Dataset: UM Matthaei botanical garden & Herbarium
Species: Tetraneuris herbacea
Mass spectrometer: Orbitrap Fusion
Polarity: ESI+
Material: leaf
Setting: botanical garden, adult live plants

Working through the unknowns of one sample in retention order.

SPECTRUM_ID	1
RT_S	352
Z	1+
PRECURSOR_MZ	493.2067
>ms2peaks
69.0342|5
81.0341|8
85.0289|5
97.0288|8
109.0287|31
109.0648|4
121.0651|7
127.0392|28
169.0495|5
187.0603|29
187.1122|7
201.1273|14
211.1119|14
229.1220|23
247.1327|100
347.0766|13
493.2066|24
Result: Ion C25H33O10+, likely [M+H]+ of C25H32O10; structure open. Likely class: Prenol lipids. Estimated probability 0.73.
Fragment ions: 493.2066 C25H33O10+ precursor | 347.0766 C17H15O8+ | 247.1327 C15H19O3+ | 229.1220 C15H17O2+ | 211.1119 C15H15O+ | 201.1273 C14H17O+ | 187.1122 C13H15O+ | 187.0603 C8H11O5+ | 169.0495 C8H9O4+ | 127.0392 C6H7O3+ | 121.0651 C8H9O+ | 109.0648 C7H9O+ | 109.0287 C6H5O2+ | 97.0288 C5H5O2+ | 85.0289 C4H5O2+ | 81.0341 C5H5O+ | 69.0342 C4H5O+

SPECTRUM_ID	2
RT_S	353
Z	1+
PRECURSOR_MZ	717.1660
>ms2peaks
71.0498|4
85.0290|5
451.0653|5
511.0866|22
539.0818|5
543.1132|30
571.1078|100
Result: Neutral losses: C6H10O4 to 571.1078. Candidate ion formulas, none certain: C33H33O18+ (95% of fragment height). Top candidate: [M+H]+ of C33H32O18. Assuming C33H33O18+: fragment formulas: 571.1078 C27H23O14+, 543.1132 C26H23O13+, 539.0818 C26H19O13+, 511.0866 C25H19O12+, 451.0653 C23H15O10+, 85.0290 C4H5O2+, 71.0498 C4H7O+. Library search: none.

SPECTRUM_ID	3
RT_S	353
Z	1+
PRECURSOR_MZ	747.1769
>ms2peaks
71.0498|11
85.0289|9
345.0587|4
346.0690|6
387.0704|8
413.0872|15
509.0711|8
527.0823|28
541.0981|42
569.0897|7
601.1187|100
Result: Ion C34H35O19+, likely [M+H]+ of C34H34O19; structure open. Likely class: Flavonoids. Estimated probability 0.80.
Fragment ions: 601.1187 C28H25O15+ | 541.0981 C26H21O13+ | 527.0823 C25H19O13+ | 509.0711 C25H17O12+ | 413.0872 C21H17O9+ | 387.0704 C19H15O9+ | 85.0289 C4H5O2+ | 71.0498 C4H7O+

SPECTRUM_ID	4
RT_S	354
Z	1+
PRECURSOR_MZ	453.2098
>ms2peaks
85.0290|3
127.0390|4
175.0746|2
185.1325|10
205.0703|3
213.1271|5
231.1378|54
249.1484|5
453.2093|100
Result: Candidate ion formulas, none certain: C23H33O9+ (97% of fragment height); C18H33N2O11+ (97% of fragment height). Top candidate: [M+H]+ of C23H32O9. Assuming C23H33O9+: main product ions: 249.1484 C15H21O3+, 231.1378 C15H19O2+, 213.1271 C15H17O+, 205.0703 C8H13O6+, 185.1325 C14H17+, 175.0746 C11H11O2+, 127.0390 C6H7O3+, 85.0290 C4H5O2+. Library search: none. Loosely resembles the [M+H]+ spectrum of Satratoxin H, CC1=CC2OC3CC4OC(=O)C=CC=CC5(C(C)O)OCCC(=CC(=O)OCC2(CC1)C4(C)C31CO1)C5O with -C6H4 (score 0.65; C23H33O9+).

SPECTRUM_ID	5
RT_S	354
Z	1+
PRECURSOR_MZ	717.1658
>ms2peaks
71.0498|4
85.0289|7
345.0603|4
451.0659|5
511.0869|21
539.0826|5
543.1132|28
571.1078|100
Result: Neutral losses: C6H10O4 to 571.1078. Candidate ion formulas, none certain: C33H33O18+ (97% of fragment height). Top candidate: [M+H]+ of C33H32O18. Assuming C33H33O18+: fragments: 571.1078 C27H23O14+, 543.1132 C26H23O13+, 539.0826 C26H19O13+, 511.0869 C25H19O12+, 451.0659 C23H15O10+, 345.0603 C17H13O8+, 85.0289 C4H5O2+, 71.0498 C4H7O+. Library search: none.

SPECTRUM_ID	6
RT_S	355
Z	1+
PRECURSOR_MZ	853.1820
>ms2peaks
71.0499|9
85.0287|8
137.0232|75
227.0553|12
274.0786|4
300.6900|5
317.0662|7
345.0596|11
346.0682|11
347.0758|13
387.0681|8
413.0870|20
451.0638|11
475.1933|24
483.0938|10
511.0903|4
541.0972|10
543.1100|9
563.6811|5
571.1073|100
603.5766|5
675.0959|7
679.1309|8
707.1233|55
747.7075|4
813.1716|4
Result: Neutral losses: C6H10O4 to 707.1233. Fragments with one fitting formula: 85.0287 C4H5O2+, 71.0499 C4H7O+. No formula scored well. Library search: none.

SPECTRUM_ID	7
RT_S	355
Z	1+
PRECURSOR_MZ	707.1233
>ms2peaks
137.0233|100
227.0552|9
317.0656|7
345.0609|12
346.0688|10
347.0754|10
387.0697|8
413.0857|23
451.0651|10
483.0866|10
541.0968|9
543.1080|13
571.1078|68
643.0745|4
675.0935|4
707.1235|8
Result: Candidate ion formulas, none certain: C34H27O17+ (92% of fragment height). Top candidate: [M+H]+ of C34H26O17. Assuming C34H27O17+: fragments: 643.0745 C32H19O15+, 571.1078 C27H23O14+, 543.1080 C33H19O8+, 541.0968 C26H21O13+, 451.0651 C23H15O10+, 413.0857 C21H17O9+, 387.0697 C19H15O9+, 347.0754 C17H15O8+, 345.0609 C17H13O8+, 317.0656 C16H13O7+, 227.0552 C10H11O6+, 137.0233 C7H5O3+. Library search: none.

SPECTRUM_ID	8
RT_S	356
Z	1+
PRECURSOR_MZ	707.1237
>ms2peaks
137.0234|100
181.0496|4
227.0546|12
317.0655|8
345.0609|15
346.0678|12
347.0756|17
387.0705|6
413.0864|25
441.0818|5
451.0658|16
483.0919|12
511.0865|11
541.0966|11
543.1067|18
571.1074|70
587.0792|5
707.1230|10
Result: Candidate ion formulas, none certain: C34H27O17+ (92% of fragment height). Top candidate: [M+H]+ of C34H26O17. Assuming C34H27O17+: main product ions: 571.1074 C27H23O14+, 543.1067 C33H19O8+, 541.0966 C26H21O13+, 511.0865 C25H19O12+, 483.0919 C24H19O11+, 451.0658 C23H15O10+, 441.0818 C22H17O10+, 413.0864 C21H17O9+, 387.0705 C19H15O9+, 347.0756 C17H15O8+, 345.0609 C17H13O8+, 317.0655 C16H13O7+, 227.0546 C10H11O6+, 181.0496 C9H9O4+, 137.0234 C7H5O3+. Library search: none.

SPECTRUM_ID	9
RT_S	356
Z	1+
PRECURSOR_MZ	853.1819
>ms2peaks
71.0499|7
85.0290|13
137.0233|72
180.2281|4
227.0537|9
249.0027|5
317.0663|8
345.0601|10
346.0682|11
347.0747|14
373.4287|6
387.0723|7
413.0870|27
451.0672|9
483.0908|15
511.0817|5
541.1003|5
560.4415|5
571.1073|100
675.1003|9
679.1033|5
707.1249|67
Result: Neutral losses: C6H10O4 to 707.1249. Fragments with one fitting formula: 85.0290 C4H5O2+, 71.0499 C4H7O+. No formula scored well. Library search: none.

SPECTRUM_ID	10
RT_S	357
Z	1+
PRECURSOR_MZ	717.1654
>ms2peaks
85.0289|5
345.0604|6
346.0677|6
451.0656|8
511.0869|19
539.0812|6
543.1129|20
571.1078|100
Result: Neutral losses: C6H10O4 to 571.1078. Candidate ion formulas, none certain: C33H33O18+ (98% of fragment height). Top candidate: [M+H]+ of C33H32O18. Assuming C33H33O18+: fragments: 571.1078 C27H23O14+, 543.1129 C26H23O13+, 539.0812 C26H19O13+, 511.0869 C25H19O12+, 451.0656 C23H15O10+, 345.0604 C17H13O8+, 85.0289 C4H5O2+. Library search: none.

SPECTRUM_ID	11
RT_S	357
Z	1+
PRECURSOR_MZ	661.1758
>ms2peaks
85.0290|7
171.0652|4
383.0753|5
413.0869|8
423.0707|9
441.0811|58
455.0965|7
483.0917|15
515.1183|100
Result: Best ion formula, uncertain: C29H34NaO16+. Another ion of the same compound would help confirm this. Estimated probability 0.75.
Fragment ions: 483.0917 C22H20NaO11+ | 423.0707 C20H16NaO9+ | 413.0869 C21H17O9+ | 171.0652 C8H11O4+ | 85.0290 C4H5O2+

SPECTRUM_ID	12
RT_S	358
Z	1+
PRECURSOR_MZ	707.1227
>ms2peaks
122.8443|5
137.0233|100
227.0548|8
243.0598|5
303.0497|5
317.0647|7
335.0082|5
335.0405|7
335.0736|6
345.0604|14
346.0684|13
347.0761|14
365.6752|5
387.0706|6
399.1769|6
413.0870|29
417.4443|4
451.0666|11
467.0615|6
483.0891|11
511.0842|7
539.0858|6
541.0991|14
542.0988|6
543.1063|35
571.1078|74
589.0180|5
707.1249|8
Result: Candidate ion formulas, none certain: C28H32ClO19+ (97% of fragment height). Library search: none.

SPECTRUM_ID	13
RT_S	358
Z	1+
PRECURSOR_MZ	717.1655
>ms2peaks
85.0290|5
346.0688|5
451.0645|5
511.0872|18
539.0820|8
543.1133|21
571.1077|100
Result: Neutral losses: C6H10O4 to 571.1077. Candidate ion formulas, none certain: C31H34NaO18+ (97% of fragment height). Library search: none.

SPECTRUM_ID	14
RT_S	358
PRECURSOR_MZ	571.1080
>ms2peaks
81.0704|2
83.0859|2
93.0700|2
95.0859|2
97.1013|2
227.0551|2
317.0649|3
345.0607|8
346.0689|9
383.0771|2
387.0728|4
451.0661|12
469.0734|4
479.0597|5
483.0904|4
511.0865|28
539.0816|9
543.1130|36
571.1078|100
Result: Best ion formula, uncertain: C25H24NaO14+. This scan alone may not settle the call. Estimated probability 0.52.
Fragment ions: 571.1078 C25H24NaO14+ precursor | 543.1130 C24H24NaO13+ loss of CO | 539.0816 C24H20NaO13+ loss of CH4O | 469.0734 C21H18NaO11+ | 387.0728 C19H15O9+ | 383.0771 C20H15O8+ | 346.0689 C17H14O8+• | 345.0607 C17H13O8+ | 227.0551 C10H11O6+ | 97.1013 C7H13+ | 95.0859 C7H11+ | 93.0700 C7H9+ | 83.0859 C6H11+ | 81.0704 C6H9+

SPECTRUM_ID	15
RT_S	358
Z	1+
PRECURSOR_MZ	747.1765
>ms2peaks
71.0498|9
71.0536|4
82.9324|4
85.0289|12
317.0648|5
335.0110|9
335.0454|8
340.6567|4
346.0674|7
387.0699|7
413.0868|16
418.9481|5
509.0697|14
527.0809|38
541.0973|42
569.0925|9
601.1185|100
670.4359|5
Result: Ion C34H35O19+, likely [M+H]+ of C34H34O19; structure open. Estimated probability 0.79.
Fragment ions: 601.1185 C28H25O15+ | 569.0925 C27H21O14+ | 541.0973 C26H21O13+ | 527.0809 C25H19O13+ | 509.0697 C25H17O12+ | 413.0868 C21H17O9+ | 387.0699 C19H15O9+ | 335.0454 C8H15O14+ | 335.0110 C7H11O15+ | 317.0648 C16H13O7+ | 85.0289 C4H5O2+ | 71.0498 C4H7O+

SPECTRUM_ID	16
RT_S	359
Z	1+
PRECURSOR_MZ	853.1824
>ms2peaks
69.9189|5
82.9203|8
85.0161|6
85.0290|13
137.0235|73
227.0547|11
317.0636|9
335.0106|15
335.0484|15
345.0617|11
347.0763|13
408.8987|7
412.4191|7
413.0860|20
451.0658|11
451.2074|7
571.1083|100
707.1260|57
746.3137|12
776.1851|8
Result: Neutral losses: C6H10O4 to 707.1260. Fragments with one fitting formula: 85.0290 C4H5O2+. No formula scored well. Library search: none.
